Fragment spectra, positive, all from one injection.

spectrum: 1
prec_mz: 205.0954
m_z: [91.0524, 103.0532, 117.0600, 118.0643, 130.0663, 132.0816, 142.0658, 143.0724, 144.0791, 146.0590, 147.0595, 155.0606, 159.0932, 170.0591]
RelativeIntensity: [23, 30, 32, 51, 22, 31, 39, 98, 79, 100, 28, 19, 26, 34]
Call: [M+H]+ of C11H12N2O2; best candidate, uncertain: Tryptophan, NC(Cc1c[nH]c2ccccc12)C(=O)O. Eluted at 1.2 min.

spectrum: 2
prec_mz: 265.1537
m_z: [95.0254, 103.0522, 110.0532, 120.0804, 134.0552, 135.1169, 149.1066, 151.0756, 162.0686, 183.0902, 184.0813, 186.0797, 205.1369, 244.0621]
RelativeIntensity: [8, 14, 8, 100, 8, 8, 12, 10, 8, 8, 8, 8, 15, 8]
annotation: [null, null, null, "C8H10N+ (C6H11NO3 lost)", null, "C10H15+ (C4H6N2O3 lost)", "C9H13N2+ (C5H8O3 lost)", "C9H11O2+ (C5H10N2O lost)", null, "C12H11N2+ (C2H10O3 lost)", null, null, null, null]
Call: Tentatively Phenylalanylvaline, CC(C)C(NC(=O)C(N)Cc1ccccc1)C(=O)O or a related isomer (C14H20N2O3, [M+H]+). Estimated probability 0.56. Eluted at 1.4 min.

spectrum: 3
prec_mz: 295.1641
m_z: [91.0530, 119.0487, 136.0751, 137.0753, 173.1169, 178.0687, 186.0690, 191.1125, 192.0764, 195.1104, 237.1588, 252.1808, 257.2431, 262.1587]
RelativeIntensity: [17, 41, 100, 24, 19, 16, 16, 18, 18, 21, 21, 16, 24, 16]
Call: Tentative composition C15H23N2O4+. Some main peaks are unassigned, so the spectrum may be mixed. Eluted at 1.7 min.

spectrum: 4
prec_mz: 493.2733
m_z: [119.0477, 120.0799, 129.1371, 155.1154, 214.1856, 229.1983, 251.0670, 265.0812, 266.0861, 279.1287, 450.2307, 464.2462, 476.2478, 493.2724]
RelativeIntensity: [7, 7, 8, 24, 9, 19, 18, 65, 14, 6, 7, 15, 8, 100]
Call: Losses from the precursor: NH3 to 476.2478. Eluted at 2.5 min.

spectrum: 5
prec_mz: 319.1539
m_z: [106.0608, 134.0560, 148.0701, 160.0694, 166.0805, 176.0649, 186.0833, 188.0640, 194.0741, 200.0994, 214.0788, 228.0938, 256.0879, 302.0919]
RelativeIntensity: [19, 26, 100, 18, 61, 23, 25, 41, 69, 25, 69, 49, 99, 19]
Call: Tentative composition C18H23O5+. This spectrum alone may not be enough to confirm it. Some main peaks are unassigned, so the spectrum may be mixed. Eluted at 2.9 min.

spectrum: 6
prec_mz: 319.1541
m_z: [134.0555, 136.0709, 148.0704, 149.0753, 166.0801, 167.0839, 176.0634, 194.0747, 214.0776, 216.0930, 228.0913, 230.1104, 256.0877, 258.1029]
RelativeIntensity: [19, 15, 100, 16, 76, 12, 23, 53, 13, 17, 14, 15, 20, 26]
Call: Tentative composition C18H23O5+. This spectrum alone may not be enough to confirm it. Some main peaks are unassigned, so the spectrum may be mixed. Eluted at 3.0 min.

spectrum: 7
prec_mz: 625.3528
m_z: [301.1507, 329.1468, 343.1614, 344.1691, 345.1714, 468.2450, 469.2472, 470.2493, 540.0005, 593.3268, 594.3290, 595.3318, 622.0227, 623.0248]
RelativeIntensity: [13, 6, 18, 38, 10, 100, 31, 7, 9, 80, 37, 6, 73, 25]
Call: Ion C34H49N4O7+, likely [M+H]+ of C34H48N4O7; structure open. Eluted at 3.1 min.

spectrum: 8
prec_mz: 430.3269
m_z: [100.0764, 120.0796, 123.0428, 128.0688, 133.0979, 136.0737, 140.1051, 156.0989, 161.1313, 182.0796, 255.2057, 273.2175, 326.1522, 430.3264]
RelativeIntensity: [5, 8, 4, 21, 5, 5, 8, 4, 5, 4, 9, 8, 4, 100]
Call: Small ions: 100.0764 C5H10NO+. Eluted at 3.1 min.

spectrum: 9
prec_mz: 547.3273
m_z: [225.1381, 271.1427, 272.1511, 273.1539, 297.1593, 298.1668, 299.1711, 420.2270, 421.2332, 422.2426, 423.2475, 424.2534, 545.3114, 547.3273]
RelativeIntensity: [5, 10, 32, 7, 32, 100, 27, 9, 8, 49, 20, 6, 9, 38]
annotation: ["C15H17N2+", "C16H19N2O2+", "C16H20N2O2+•", null, "C18H21N2O2+", "C18H22N2O2+•", null, "C25H30N3O3+ (C7H13NO lost)", "C27H33O4+ (C5H10N4 lost)", "C25H32N3O3+ (C7H11NO lost)", null, null, null, "precursor"]
Call: Tentative composition C32H43N4O4+. A better scan would help confirm this. Estimated probability 0.73. Eluted at 3.2 min.

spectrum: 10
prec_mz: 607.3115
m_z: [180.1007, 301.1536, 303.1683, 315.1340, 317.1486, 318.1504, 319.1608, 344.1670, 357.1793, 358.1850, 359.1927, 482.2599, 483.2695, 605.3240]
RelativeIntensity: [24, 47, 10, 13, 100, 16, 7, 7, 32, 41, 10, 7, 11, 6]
annotation: ["C10H14NO2+", "C17H21N2O3+", "C17H23N2O3+", "C17H19N2O4+", "C17H21N2O4+", null, "C12H23N4O6+", null, "C20H25N2O4+", "C17H28NO7+", "C15H27N4O6+", null, "C29H39O6+ (C4H4N4O lost)", null]
Call: Ion C33H43N4O7+, likely [M+H]+ of C33H42N4O7; structure open. A better scan would help confirm this. Estimated probability 0.92. Eluted at 3.2 min.
Ranked candidates for C33H42N4O7 [M+H]+: 7% C=CC1=C(C)C(Cc2[nH]c(Cc3[nH]c(C=C4NC(=O)C(C)C4CC)c(C)c3CCC(=O)O)c(CC(O)C(=O)O)c2C)NC1=O; 3% C=CC1=C(C)C(Cc2[nH]c(Cc3[nH]c(C=C4NC(=O)C(C)C4CCO)c(C)c3CCC(=O)O)c(CCC(=O)O)c2C)NC1=O; 3% C=CC1=C(C)C(Cc2[nH]c(Cc3[nH]c(C=C4NC(=O)C(C)C4C(C)O)c(C)c3CCC(=O)O)c(CCC(=O)O)c2C)NC1=O; 3% CC=C1C(=O)NC(Cc2[nH]c(Cc3[nH]c(C=C4NC(=O)C(C)C4CC)c(C)c3CCC(=O)O)c(CCC(=O)O)c2C)C1=CO; 84% something else

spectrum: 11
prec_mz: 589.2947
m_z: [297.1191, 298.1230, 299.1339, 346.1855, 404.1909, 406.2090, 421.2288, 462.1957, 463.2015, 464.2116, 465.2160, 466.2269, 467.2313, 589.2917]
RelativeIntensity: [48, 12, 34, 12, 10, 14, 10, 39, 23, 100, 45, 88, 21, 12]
annotation: ["C12H17N4O5+", null, "C12H19N4O5+", null, "C21H28N2O6+•", null, "C29H29N2O+ (C4H12N2O5 lost)", "C30H26N2O3+•", "C30H27N2O3+ (C3H14N2O3 lost)", "C30H28N2O3+•", null, "C30H30N2O3+•", null, null]
Call: Ion C33H41N4O6+, likely [M+H]+ of C33H40N4O6; structure open. Estimated probability 0.75. Eluted at 3.5 min.
Ranked candidates for C33H40N4O6 [M+H]+: 44% CCC1=C(C)C(C=c2[nH]c(=Cc3[nH]c(CC4NC(=O)C(C)=C4CC)c(C)c3CCC(=O)O)c(CCC(=O)O)c2C)=NC1=O; 56% something else

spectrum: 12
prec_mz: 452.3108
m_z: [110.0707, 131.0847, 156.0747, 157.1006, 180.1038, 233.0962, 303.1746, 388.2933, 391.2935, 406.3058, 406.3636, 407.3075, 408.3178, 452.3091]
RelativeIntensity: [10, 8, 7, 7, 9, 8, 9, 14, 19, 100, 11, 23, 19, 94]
annotation: ["C5H8N3+", "C10H11+", null, "C12H13+", null, "C17H13O+", null, "C23H38N3O2+ (CH2O2 + H2O lost)", "C23H39N2O3+ (CH3NO2 lost)", "C23H40N3O3+ (CH2O2 lost)", null, null, null, "precursor"]
Call: Tentative composition C24H42N3O5+. This spectrum alone may not be enough to confirm it. Estimated probability 0.58. Eluted at 3.5 min.
Ranked candidates for C24H41N3O5 [M+H]+: 6% O=C(O)CCCCCCCCCCCCCCCCC(=O)NC(Cc1cnc[nH]1)C(=O)O (in silico); 4% O=C(CCCCCCCC1OC1CCCCCCCCO)NC(Cc1cnc[nH]1)C(=O)O (in silico); 90% something else

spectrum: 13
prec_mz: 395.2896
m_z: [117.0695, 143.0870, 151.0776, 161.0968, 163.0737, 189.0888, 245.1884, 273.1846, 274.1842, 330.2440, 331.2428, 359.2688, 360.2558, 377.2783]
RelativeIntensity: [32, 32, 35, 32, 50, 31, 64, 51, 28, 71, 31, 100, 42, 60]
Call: Tentative composition C22H39N2O4+. Eluted at 3.5 min.

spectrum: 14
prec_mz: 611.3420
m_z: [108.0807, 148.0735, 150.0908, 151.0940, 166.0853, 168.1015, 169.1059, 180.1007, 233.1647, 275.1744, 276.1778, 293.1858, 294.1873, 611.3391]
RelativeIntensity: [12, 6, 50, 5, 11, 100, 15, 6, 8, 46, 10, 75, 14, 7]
annotation: ["C7H10N+", null, "C9H12NO+", null, "C9H12NO2+", "C9H14NO2+", null, "C10H14NO2+", "C14H21N2O+", "C16H23N2O2+", null, "C16H25N2O3+", null, "precursor"]
Call: Tentative composition C33H47N4O7+. Estimated probability 0.85. Eluted at 3.6 min.

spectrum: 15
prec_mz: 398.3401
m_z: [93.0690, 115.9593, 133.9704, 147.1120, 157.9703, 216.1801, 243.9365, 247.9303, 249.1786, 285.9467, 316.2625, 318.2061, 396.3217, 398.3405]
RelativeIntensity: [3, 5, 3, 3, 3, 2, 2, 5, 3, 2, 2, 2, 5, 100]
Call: Tentative composition C27H44NO+. A better scan would help confirm this. Eluted at 3.7 min.

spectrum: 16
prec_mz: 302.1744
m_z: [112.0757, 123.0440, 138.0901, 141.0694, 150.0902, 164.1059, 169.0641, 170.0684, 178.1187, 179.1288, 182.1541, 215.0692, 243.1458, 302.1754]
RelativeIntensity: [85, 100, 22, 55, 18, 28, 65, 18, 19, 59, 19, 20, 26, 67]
annotation: ["C6H10NO+ (C12H14O2 lost)", "C7H7O2+ (C11H17NO lost)", "C8H12NO+ (C10H12O2 lost)", "C11H9+ (C7H15NO3 lost)", "C9H12NO+ (C9H12O2 lost)", "C10H14NO+ (C8H10O2 lost)", "C12H9O+ (C6H15NO2 lost)", null, null, "C11H17NO+•", "C11H20NO+ (C7H4O2 lost)", "C13H11O3+ (C5H13N lost)", null, "precursor"]
Call: Ion C18H24NO3+, likely [M+H]+ of C18H23NO3; structure open. Estimated probability 0.84. Eluted at 3.7 min.
Ranked candidates for C18H23NO3 [M+H]+: 17% O=C(C=CC=CCCc1ccc(O)c(O)c1)N1CCCCC1 (in silico); 83% something else

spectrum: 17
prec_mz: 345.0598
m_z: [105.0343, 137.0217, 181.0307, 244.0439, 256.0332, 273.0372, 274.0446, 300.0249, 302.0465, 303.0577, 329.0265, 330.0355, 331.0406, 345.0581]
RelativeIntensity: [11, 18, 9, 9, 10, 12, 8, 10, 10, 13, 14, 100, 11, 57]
annotation: ["C7H5O+", null, null, null, null, "C14H9O6+ (C3H4O2 lost)", null, null, null, null, "C16H9O8+ (CH4 lost)", "C16H10O8+•", null, "precursor"]
Call: Ion C17H13O8+, likely [M+H]+ of C17H12O8; structure open. Likely class: Flavonoids. Estimated probability 0.84. Eluted at 3.7 min.
Ranked candidates for C17H12O8 [M+H]+: 7% COc1cc2c(=O)oc3c(OC)c(O)cc4c(=O)oc(c1OC)c2c34; 6% 5,3',4'-Trihydroxy-3-methoxy-6,7-methylenedioxyflavone, COc1c(-c2ccc(O)c(O)c2)oc2cc3c(c(O)c2c1=O)OCO3; 4% COc1c(-c2ccc(O)c(O)c2)oc2c3oc(c3O)c(OC)c2c1=O; 83% something else

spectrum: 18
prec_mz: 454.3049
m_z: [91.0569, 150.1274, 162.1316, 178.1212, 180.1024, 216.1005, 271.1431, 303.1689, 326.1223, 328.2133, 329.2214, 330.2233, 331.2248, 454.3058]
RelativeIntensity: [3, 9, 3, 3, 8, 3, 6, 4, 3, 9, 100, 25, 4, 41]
annotation: [null, "C10H16N+", null, null, "C10H14NO2+", null, "C16H19N2O2+ (C11H21NO lost)", null, null, null, "C20H29N2O2+ (C7H11NO lost)", null, null, "precursor"]
Call: Tentative composition C27H40N3O3+. Estimated probability 0.54. Eluted at 3.8 min.

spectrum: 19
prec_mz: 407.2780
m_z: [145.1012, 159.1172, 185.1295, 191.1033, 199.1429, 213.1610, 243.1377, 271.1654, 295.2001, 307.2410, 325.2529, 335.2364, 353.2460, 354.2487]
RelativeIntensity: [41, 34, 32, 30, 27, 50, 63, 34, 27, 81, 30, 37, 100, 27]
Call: Ion formula C24H39O5+; adduct and structure open. Some main peaks are unassigned, so the spectrum may be mixed. Eluted at 3.8 min.

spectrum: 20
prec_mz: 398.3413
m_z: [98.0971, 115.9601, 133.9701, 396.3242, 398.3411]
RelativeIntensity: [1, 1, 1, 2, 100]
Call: Ion formula C27H44NO+; adduct and structure open. Eluted at 3.8 min.

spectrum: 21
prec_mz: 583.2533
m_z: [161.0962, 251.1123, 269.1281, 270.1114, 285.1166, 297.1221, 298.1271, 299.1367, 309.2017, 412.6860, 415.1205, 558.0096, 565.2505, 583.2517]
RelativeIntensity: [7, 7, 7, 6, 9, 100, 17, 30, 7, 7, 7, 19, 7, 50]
annotation: ["C11H13O+", "C11H15N4O3+", "C16H17N2O2+", "C16H16NO3+", "C11H17N4O5+", "C17H17N2O3+", null, null, null, null, null, null, null, "precursor"]
Call: Ion C33H35N4O6+, likely [M+H]+ of C33H34N4O6; structure open. Estimated probability 0.70. Eluted at 3.8 min.
Ranked candidates for C33H34N4O6 [M+H]+: 9% COc1cn2c(c(Cc3c4n(cc(OC)c3=O)-c3c(ccnc3CC(C)C)C4O)c1=O)C(=O)c1ccnc(CC(C)C)c1-2 (in silico); 9% C=CC1=C(C)C(=O)NC1=Cc1[nH]c(Cc2[nH]c3c(c2CCC(=O)O)C(C)C2=C(C=C)C(=O)NC2=C3)c(CCC(=O)O)c1C; 82% something else

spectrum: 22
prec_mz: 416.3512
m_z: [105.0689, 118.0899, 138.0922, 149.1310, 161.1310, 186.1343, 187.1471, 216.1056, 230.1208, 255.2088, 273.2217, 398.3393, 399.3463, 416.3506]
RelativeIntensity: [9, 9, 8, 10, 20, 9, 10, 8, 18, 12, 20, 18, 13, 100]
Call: [M+H]+ of C27H45NO2; best candidate, uncertain: Tomatidine, CC1CCC2(NC1)OC1CC3C4CCC5CC(O)CCC5(C)C4CCC3(C)C1C2C. Eluted at 3.9 min.

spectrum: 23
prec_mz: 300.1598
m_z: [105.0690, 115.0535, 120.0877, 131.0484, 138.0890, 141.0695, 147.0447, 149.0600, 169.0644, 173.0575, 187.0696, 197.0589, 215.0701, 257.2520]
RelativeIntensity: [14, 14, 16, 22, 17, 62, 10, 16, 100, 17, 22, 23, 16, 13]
annotation: ["C8H9+ (C10H13NO3 lost)", "C9H7+ (C9H15NO3 lost)", null, "C9H7O+ (C9H15NO2 lost)", null, "C11H9+ (C7H13NO3 lost)", "C9H7O2+ (C9H15NO lost)", "C9H9O2+ (C9H13NO lost)", "C12H9O+ (C6H13NO2 lost)", null, null, "C13H9O2+ (C5H13NO lost)", "C13H11O3+ (C5H11N lost)", null]
Call: Ion formula C18H22NO3+; adduct and structure open. A better scan would help confirm this. Estimated probability 0.96. Eluted at 4.0 min.

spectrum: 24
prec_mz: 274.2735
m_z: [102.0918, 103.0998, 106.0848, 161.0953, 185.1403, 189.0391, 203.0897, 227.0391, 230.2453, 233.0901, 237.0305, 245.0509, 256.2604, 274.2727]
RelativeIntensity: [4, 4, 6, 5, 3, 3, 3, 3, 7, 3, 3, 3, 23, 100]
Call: Ion formula C16H36NO2+; adduct and structure open. Eluted at 4.1 min.

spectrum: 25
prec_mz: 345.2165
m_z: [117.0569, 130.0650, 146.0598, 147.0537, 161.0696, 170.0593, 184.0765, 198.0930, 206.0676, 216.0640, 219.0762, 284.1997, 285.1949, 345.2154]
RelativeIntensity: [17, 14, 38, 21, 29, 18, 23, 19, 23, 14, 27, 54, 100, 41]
annotation: ["C8H7N+•", "C9H8N+", "C9H8NO+ (C11H21NO2 lost)", null, "C9H9N2O+ (C11H20O2 lost)", "C11H8NO+ (C9H21NO2 lost)", "C12H10NO+ (C8H19NO2 lost)", null, "C10H10N2O3+•", "C12H10NO3+ (C8H19N lost)", "C11H11N2O3+ (C9H18 lost)", "C19H26NO+ (CH3NO2 lost)", "C18H25N2O+ (C2H4O2 lost)", "precursor"]
Call: Tentative composition C20H29N2O3+. A better scan would help confirm this. Estimated probability 0.73. Eluted at 4.3 min.

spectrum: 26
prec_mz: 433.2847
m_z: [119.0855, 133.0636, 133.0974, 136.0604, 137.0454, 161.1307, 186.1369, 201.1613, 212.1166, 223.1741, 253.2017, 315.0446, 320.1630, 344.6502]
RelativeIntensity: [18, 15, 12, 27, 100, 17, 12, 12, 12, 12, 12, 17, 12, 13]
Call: Small ions: 119.0855 C9H11+. Eluted at 4.4 min.

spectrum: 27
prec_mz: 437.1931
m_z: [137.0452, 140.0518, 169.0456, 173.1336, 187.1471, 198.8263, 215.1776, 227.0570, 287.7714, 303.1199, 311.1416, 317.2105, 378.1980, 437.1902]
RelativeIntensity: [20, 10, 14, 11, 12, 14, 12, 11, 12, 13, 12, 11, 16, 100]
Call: Tentative composition C24H30NaO6+. This ion alone may not settle the call. Eluted at 4.5 min.

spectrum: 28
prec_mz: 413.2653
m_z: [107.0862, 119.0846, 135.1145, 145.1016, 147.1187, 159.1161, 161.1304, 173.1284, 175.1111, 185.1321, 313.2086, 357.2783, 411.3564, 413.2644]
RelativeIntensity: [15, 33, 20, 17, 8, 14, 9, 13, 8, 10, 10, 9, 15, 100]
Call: Ion C24H38NaO4+, likely [M+Na]+ of C24H38O4; structure open. Eluted at 4.5 min.

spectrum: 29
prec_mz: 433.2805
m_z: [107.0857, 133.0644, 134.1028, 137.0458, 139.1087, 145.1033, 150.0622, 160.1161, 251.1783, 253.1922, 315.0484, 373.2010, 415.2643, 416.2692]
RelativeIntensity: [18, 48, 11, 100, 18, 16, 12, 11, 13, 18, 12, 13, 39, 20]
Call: Small ions: 107.0857 C8H11+. Eluted at 4.6 min.

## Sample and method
Species: Homo sapiens
Acquired on: maXis
Preparation in this study: C18 reversed-phase LC-MS/MS, positive polarity, maXis instrument.
Method: C18 LC-MS/MS, positive mode, maXis
Material: stool
Clinical group: inflammatory bowel disease
Data set: IBD Biobank Stool Samples - C18-LC-MS/MS Positive Polarity
